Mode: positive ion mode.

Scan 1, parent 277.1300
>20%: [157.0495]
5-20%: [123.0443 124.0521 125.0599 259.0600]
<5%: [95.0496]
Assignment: Tentatively Triethyl citrate, CCOC(=O)CC(O)(CC(=O)OCC)C(=O)OCC or a related isomer (C12H20O7, [M+H]+). Confidence 0.58. tR 53.7 min.

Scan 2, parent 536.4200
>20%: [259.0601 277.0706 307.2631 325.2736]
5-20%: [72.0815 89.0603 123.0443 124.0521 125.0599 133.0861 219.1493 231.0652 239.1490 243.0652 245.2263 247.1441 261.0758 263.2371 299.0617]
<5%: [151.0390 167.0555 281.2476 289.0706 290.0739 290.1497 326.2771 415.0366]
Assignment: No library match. No formula scored well. Fragments with one fitting formula: 133.0861 C6H13O3+, 125.0599 C7H9O2+, 123.0443 C7H7O2+, 89.0603 C4H9O2+, 72.0815 C4H10N+. tR 53.7 min.

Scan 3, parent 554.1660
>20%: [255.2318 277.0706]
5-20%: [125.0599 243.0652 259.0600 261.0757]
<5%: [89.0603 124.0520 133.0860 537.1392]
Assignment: Tentative composition C28H28NO11+. Another ion of the same compound would help confirm this. tR 53.8 min.

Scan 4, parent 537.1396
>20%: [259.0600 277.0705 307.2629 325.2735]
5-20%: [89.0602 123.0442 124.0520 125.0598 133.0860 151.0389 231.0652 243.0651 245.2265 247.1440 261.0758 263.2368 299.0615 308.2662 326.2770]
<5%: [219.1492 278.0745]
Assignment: Ion C28H25O11+, likely [M+H]+ of C28H24O11; structure open. tR 53.8 min.

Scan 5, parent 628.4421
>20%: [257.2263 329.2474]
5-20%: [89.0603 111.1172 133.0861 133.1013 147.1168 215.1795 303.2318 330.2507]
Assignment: Ion C34H62NO9+, likely [M+NH4]+ of C34H58O9; structure open. tR 53.8 min.

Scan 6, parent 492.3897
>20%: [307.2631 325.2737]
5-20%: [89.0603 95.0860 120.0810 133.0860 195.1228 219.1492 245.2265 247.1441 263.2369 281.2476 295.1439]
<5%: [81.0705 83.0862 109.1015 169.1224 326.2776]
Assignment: Ion C26H54NO7+, likely [M+NH4]+ of C26H50O7; structure open. Much of the strong signal is not assigned to this ion. tR 53.8 min.

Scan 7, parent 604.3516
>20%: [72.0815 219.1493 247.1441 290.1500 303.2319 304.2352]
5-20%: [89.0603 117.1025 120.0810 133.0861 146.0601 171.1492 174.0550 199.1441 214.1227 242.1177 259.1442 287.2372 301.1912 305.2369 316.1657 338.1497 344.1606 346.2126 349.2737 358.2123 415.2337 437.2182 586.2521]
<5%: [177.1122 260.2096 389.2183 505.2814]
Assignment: Tentatively Nidulanin A, C=CC(C)(C)Nc1ccccc1C(=O)CC1NC(=O)C(C(C)C)NC(=O)C(C(C)C)NC(=O)C(Cc2ccccc2)NC1=O or a related isomer (C34H45N5O5, [M+H]+). Likely class: Carboxylic acids and derivatives. Confidence 0.51. tR 53.8 min.
Ranked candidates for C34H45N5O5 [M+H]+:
- Nidulanin A, C=CC(C)(C)Nc1ccccc1C(=O)CC1NC(=O)C(C(C)C)NC(=O)C(C(C)C)NC(=O)C(Cc2ccccc2)NC1=O, p=0.39
- C=CC(C)(C)Nc1ccccc1C(=O)CC1NC(=O)C(Cc2ccccc2)NC(=O)C(C(C)C)NC(=O)C(C(C)C)NC1=O, p=0.16
- not listed, p=0.45

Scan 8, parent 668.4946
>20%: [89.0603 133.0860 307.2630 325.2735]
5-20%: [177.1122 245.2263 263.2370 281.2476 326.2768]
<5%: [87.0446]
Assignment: Ion C34H70NO11+, likely [M+NH4]+ of C34H66O11; structure open. tR 53.9 min.

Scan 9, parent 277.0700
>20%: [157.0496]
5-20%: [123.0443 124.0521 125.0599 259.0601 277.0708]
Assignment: Tentative composition C14H13O6+. Confidence 0.53. tR 54.0 min.

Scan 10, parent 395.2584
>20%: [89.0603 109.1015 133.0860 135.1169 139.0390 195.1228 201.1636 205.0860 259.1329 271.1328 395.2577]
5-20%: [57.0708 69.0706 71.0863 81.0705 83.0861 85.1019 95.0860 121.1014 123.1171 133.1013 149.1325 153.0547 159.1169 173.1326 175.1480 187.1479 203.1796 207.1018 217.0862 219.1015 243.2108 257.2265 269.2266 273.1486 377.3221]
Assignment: Tentative composition C26H35O3+. Confidence 0.65. tR 54.0 min.

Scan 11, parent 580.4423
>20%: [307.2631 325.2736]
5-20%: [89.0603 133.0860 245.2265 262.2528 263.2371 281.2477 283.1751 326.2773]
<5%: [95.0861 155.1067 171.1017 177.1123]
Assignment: Ion C30H62NO9+, likely [M+NH4]+ of C30H58O9; structure open. Confidence 0.88. tR 54.0 min.
Ranked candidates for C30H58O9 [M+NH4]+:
- CCCCCCCCC1OC1CCCCCCCC(=O)OCCOCCOCCOCCOCCOCCO (in silico), p=0.07
- CCCCCCC(O)CC=CCCCCCCCC(=O)OCCOCCOCCOCCOCCOCCO (in silico), p=0.03
- not listed, p=0.90

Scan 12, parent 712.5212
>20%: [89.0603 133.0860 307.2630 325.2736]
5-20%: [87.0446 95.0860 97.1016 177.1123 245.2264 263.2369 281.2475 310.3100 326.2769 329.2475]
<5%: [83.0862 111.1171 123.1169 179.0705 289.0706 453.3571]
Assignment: Ion C36H74NO12+, likely [M+NH4]+ of C36H70O12; structure open. tR 54.0 min.

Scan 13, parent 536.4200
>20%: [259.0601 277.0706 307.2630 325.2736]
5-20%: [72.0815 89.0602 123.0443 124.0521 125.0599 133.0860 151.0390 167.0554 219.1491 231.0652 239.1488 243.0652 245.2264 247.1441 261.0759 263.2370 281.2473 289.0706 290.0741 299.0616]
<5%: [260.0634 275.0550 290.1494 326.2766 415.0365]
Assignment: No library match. No formula scored well. Fragments with one fitting formula: 151.0390 C8H7O3+, 133.0860 C6H13O3+, 125.0599 C7H9O2+, 123.0443 C7H7O2+, 89.0602 C4H9O2+. tR 54.0 min.

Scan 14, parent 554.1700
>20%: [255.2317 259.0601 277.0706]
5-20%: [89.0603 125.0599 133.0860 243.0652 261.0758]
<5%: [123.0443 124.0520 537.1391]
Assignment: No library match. No formula scored well. Fragments with one fitting formula: 133.0860 C6H13O3+, 125.0599 C7H9O2+, 89.0603 C4H9O2+. tR 54.0 min.

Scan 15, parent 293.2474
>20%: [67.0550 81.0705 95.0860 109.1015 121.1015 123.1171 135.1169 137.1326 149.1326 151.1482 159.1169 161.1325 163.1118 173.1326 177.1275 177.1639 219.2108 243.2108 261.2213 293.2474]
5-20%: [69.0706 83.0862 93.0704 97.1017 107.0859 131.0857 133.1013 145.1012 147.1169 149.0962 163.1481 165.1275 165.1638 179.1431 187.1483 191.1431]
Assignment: Tentative composition C19H33O2+. This scan alone may not settle the call. Confidence 0.88. tR 54.1 min.

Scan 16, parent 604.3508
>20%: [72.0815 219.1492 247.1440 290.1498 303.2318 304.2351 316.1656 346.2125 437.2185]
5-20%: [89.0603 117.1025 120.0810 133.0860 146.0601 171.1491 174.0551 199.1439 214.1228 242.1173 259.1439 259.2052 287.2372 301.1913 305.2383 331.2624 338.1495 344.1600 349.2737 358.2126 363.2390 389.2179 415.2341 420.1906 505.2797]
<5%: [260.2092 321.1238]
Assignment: Tentatively Nidulanin A, C=CC(C)(C)Nc1ccccc1C(=O)CC1NC(=O)C(C(C)C)NC(=O)C(C(C)C)NC(=O)C(Cc2ccccc2)NC1=O or a related isomer (C34H45N5O5, [M+H]+). Likely class: Carboxylic acids and derivatives. Confidence 0.51. tR 54.1 min.
Ranked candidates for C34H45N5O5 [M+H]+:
- Nidulanin A, C=CC(C)(C)Nc1ccccc1C(=O)CC1NC(=O)C(C(C)C)NC(=O)C(C(C)C)NC(=O)C(Cc2ccccc2)NC1=O, p=0.39
- C=CC(C)(C)Nc1ccccc1C(=O)CC1NC(=O)C(Cc2ccccc2)NC(=O)C(C(C)C)NC(=O)C(C(C)C)NC1=O, p=0.16
- not listed, p=0.45

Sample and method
Organism or sample type: Aspergillus nidulans
Acquired on: Q Exactive
Preparation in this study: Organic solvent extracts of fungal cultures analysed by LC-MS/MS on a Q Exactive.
Genotype: rpdA knockdown
Strain: FGSC A4
Extract: organic solvent extract
Data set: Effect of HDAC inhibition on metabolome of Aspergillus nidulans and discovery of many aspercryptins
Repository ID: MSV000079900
